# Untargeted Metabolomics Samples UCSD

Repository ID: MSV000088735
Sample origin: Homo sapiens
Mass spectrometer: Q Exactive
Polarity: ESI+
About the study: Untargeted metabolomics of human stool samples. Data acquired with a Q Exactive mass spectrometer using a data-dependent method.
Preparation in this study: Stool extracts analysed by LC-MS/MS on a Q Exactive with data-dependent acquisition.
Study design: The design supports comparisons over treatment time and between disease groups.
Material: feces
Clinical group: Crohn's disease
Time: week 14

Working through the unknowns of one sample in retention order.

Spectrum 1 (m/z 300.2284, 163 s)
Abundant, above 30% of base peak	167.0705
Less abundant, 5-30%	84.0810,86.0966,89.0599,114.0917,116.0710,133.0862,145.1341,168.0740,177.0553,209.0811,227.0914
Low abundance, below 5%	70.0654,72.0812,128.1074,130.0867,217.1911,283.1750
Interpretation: Low-mass fragments fit 145.1341 C7H17N2O+, 133.0862 C6H13O3+, 116.0710 C5H10NO2+, 114.0917 C6H12NO+, 89.0599 C4H9O2+, 86.0966 C5H12N+, 84.0810 C5H10N+.

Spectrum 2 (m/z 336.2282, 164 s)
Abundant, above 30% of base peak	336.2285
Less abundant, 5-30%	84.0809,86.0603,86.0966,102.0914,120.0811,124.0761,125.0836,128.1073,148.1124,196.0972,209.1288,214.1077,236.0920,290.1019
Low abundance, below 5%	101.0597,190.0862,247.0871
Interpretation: Formula candidates: C18H30N3O3+ (score 0.35, explains 79%). Low-mass fragments fit 148.1124 C10H14N+, 128.1073 C7H14NO+, 124.0761 C7H10NO+, 120.0811 C8H10N+, 102.0914 C5H12NO+, 101.0597 C5H9O2+, 86.0966 C5H12N+, 86.0603 C4H8NO+, 84.0809 C5H10N+.

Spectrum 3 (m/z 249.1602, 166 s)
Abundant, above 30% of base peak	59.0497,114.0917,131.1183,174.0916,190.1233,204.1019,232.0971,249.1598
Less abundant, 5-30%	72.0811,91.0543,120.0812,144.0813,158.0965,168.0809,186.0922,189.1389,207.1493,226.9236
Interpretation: Ion formula probably C14H21N2O2+.
Peak formulas, by exact mass: 59.0497 C3H7O+ | 72.0811 C4H10N+ | 91.0543 C7H7+ | 114.0917 C6H12NO+ | 120.0812 C8H10N+ | 131.1183 C6H15N2O+ | 144.0813 C10H10N+ | 158.0965 C11H12N+ | 168.0809 C12H10N+ | 174.0916 C11H12NO+ | 186.0922 C12H12NO+ | 189.1389 C12H17N2+ | 190.1233 C12H16NO+ | 204.1019 C12H14NO2+ | 207.1493 C12H19N2O+ | 249.1598 C14H21N2O2+ precursor
